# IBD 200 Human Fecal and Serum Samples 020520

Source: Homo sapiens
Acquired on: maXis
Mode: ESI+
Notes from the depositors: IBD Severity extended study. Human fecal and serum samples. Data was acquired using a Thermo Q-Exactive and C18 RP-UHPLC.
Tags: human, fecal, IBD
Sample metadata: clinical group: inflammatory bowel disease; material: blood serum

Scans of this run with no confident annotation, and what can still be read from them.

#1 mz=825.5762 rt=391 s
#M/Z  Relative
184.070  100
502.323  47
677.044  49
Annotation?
Ion C45H82N2O9P+, likely [M+NH4]+ of C45H78NO9P; structure open.

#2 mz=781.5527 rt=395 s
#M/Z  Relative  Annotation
104.107  9  C5H14NO+
146.982  10
184.073  100
185.078  8
485.281  4
544.333  5  C28H51NO7P+
545.344  5
575.501  5
597.486  17
598.486  6
599.494  4
685.002  3
721.483  11
722.481  8  C40H69NO8P+ (C3H9N lost)
Identity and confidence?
Best ion formula, uncertain: C43H78N2O8P+. A better scan would help confirm this.

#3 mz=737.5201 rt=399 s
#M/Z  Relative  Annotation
86.098  8  C5H12N+
184.072  100
186.076  10
288.929  8
310.067  8
599.512  8
What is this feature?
Best ion formula, uncertain: C41H74N2O7P+. A better scan would help confirm this.

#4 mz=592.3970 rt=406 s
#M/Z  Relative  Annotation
89.061  61
101.094  55  C6H13O+
104.104  99
147.101  100  C7H15O3+
159.136  66
184.071  64
241.801  62
374.191  58  C14H33NO8P+
590.359  52
What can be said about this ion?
Probably PC 22:1, C30H58NO8P, as [M+H]+.

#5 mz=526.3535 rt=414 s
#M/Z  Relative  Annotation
123.043  2
133.087  2
147.100  4  C7H15O3+
184.072  100
185.075  7
186.076  4
191.127  3
224.940  2
252.893  3
341.300  7
453.907  3
473.768  2
524.373  12
What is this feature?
Ion C25H53NO8P+, likely [M+H]+ of C25H52NO8P; structure open.

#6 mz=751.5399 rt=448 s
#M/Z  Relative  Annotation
91.055  7  C7H7+
105.072  5
184.073  100
185.076  5
269.221  4  C15H29N2O2+
361.271  32
362.277  10
364.260  7
385.274  5
392.292  7
398.763  7
478.333  6  C24H49NO6P+
492.805  5
611.532  4
614.572  4
Annotation?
A weak lead: SM 37:6;O3, C42H75N2O7P, [M+H]+. A better scan would help confirm this.

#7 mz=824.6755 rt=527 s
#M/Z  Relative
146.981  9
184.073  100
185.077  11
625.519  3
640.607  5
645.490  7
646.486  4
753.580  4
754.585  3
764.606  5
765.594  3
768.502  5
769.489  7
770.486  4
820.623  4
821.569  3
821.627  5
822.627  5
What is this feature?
Probably SM 43:4;O2, C48H91N2O6P, as [M+H]+. What was isolated is the M+1 isotope of that ion.

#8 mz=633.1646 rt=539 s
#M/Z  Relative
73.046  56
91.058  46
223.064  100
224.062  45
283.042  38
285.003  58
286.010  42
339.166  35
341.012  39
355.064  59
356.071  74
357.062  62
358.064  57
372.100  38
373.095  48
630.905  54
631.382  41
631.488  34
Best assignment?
Likely siloxane background ion. A better scan would help confirm this.

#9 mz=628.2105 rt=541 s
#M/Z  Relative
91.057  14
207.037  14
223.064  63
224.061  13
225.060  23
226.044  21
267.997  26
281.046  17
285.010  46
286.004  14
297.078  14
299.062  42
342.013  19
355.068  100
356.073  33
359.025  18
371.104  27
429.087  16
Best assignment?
Likely siloxane background ion.

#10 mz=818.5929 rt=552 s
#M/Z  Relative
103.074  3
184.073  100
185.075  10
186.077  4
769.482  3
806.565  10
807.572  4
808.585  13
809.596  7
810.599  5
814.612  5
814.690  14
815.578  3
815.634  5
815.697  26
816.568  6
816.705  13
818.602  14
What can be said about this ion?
Best ion formula, uncertain: C44H85NO10P+. Likely class: Glycerophospholipids.

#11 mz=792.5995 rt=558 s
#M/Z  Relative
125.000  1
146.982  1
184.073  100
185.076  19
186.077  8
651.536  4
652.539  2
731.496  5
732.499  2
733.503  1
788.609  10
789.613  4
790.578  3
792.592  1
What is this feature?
Ion C46H83NO7P+, likely [M+H]+ of C46H82NO7P; structure open.

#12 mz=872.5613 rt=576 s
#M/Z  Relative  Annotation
184.073  31
277.960  5  C9H6KNO5P+
305.975  5  C7H10KNO8P+
322.136  5
455.221  6
621.487  12
728.514  6
745.488  29
746.479  15
749.512  12
750.514  5
804.551  100
805.558  46
806.564  12
808.585  41
809.586  22
810.585  5
811.590  4
Best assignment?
A weak lead: PC 40:6, C48H84NO8P, [M+K]+.

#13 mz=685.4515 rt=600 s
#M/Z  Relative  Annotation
86.097  4  C5H12N+
184.073  100
443.200  3
625.410  3
What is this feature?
A weak lead: PC 28:5, C36H62NO8P, [M+NH4]+.

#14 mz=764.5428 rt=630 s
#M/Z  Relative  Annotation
86.100  4
131.085  4
133.099  3
167.072  3
184.073  100
185.075  12
341.303  5  C21H41O3+
361.273  5  C23H37O3+
623.503  38
624.510  18
625.529  4
627.535  16
628.541  8
761.590  6
762.581  3
Which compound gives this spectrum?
A weak lead: PS 34:0, C40H78NO10P, [M+H]+.

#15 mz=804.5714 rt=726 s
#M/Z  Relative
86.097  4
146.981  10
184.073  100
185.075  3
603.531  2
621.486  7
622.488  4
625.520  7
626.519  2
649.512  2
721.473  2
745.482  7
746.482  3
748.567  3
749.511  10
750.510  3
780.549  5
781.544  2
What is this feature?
Best ion formula, uncertain: C43H83NO10P+.
